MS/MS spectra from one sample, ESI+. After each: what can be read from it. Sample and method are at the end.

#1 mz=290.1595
Mz=83.0498 | abundance=4 | assignment=C5H7O+; Mz=84.0451 | abundance=5 | assignment=C4H6NO+; Mz=85.0291 | abundance=4; Mz=86.0606 | abundance=15 | assignment=C4H8NO+; Mz=98.0604 | abundance=4; Mz=110.0606 | abundance=4; Mz=111.0443 | abundance=9 | assignment=C6H7O2+; Mz=112.0762 | abundance=5 | assignment=C6H10NO+; Mz=122.0603 | abundance=14 | assignment=C7H8NO+; Mz=128.0707 | abundance=6 | assignment=C6H10NO2+; Mz=130.0868 | abundance=8 | assignment=C6H12NO2+; Mz=135.0442 | abundance=5 | assignment=C8H7O2+; Mz=138.0553 | abundance=4; Mz=138.0916 | abundance=4; Mz=140.0707 | abundance=26 | assignment=C7H10NO2+; Mz=152.0709 | abundance=8 | assignment=C8H10NO2+; Mz=195.0655 | abundance=5 | assignment=C10H11O4+ loss of C3H13NO2; Mz=196.0975 | abundance=4 | assignment=C10H14NO3+ loss of C3H10O3; Mz=198.0767 | abundance=3; Mz=214.1073 | abundance=50 | assignment=C10H16NO4+ loss of C3H8O2; Mz=240.0867 | abundance=4; Mz=258.1336 | abundance=100 | assignment=C12H20NO5+ loss of CH4O
Interpretation: C13H24NO6+; most likely C13H23NO6 as [M+H]+. No structure assigned. Confidence 0.87. Retention 70 s.

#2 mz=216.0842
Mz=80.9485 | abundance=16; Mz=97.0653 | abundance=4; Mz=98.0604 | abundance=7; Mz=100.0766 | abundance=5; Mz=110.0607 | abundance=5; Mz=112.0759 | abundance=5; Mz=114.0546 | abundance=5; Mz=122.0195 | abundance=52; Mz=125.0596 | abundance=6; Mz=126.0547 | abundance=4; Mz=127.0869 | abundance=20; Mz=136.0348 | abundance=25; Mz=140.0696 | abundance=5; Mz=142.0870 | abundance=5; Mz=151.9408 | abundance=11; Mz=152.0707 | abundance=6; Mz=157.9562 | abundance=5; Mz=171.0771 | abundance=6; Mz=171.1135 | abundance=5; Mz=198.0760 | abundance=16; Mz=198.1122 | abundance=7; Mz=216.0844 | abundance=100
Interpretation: Small ions: 171.0771 C7H11N2O3+, 100.0766 C5H10NO+. Retention 36 s.

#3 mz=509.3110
Mz=81.0704 | abundance=18 | assignment=C6H9+; Mz=83.0497 | abundance=22 | assignment=C5H7O+; Mz=93.0702 | abundance=18 | assignment=C7H9+; Mz=95.0860 | abundance=18 | assignment=C7H11+; Mz=107.0858 | abundance=23 | assignment=C8H11+; Mz=109.1014 | abundance=25 | assignment=C8H13+; Mz=119.0856 | abundance=22 | assignment=C9H11+; Mz=121.1013 | abundance=19 | assignment=C9H13+; Mz=123.0805 | abundance=16 | assignment=C8H11O+; Mz=131.0854 | abundance=14 | assignment=C10H11+; Mz=133.1013 | abundance=19 | assignment=C10H13+; Mz=145.1013 | abundance=15 | assignment=C11H13+; Mz=149.0964 | abundance=17 | assignment=C10H13O+; Mz=153.0912 | abundance=15 | assignment=C9H13O2+; Mz=163.1117 | abundance=14 | assignment=C11H15O+; Mz=173.0962 | abundance=18 | assignment=C12H13O+; Mz=299.2003 | abundance=16 | assignment=C20H27O2+; Mz=369.2062 | abundance=14; Mz=395.2600 | abundance=15 | assignment=C26H35O3+; Mz=423.2547 | abundance=39 | assignment=C27H35O4+ loss of CH10O4; Mz=441.2631 | abundance=100; Mz=459.2754 | abundance=28 | assignment=C27H39O6+ loss of CH6O2
Interpretation: The ion is C28H45O8+. Confidence 0.96. Retention 635 s.

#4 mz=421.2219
Mz=107.0858 | abundance=56 | assignment=C8H11+; Mz=119.0858 | abundance=61 | assignment=C9H11+; Mz=121.1014 | abundance=59 | assignment=C9H13+; Mz=133.1014 | abundance=56 | assignment=C10H13+; Mz=157.1011 | abundance=72 | assignment=C12H13+; Mz=159.1174 | abundance=54 | assignment=C12H15+; Mz=173.0956 | abundance=57; Mz=199.1121 | abundance=53 | assignment=C14H15O+; Mz=223.1136 | abundance=61; Mz=225.1281 | abundance=53 | assignment=C16H17O+; Mz=241.1226 | abundance=69 | assignment=C16H17O2+; Mz=255.1389 | abundance=64 | assignment=C17H19O2+; Mz=269.1171 | abundance=79; Mz=269.1524 | abundance=54; Mz=283.1376 | abundance=59; Mz=283.1671 | abundance=61; Mz=311.1645 | abundance=64 | assignment=C20H23O3+; Mz=329.1378 | abundance=60; Mz=329.1753 | abundance=100 | assignment=C20H25O4+ loss of C3H8O3; Mz=343.1913 | abundance=67 | assignment=C21H27O4+ loss of C2H6O3; Mz=371.1857 | abundance=70 | assignment=C22H27O5+ loss of CH6O2; Mz=389.2036 | abundance=66
Interpretation: Tentative composition C23H33O7+. Confidence 0.56. Retention 577 s.

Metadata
Source given for the study: environmental samples
Acquired on: Q Exactive
Extract: solid-phase extraction, PPL cartridge
Material: seawater dissolved organic matter
Setting: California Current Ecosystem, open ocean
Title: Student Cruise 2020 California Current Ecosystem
